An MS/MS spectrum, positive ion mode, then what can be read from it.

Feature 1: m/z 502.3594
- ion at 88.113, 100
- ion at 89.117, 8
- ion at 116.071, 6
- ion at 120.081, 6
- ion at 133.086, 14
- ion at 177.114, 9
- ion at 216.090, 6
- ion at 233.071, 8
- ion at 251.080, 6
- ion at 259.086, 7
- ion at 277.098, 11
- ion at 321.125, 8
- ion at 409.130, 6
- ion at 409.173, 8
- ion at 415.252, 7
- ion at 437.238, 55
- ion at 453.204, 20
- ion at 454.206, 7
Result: Low-mass fragments fit 120.081 C8H10N+, 116.071 C5H10NO2+, 88.113 C5H14N+. Observed at 181 s.

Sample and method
Source given for the study: fish gut microbiome
Acquired on: maXis
Method: maXis LC-MS/MS
Material: gut microbiome culture with seaweed
Dataset: Seaweed Digestion Cultures
Accession: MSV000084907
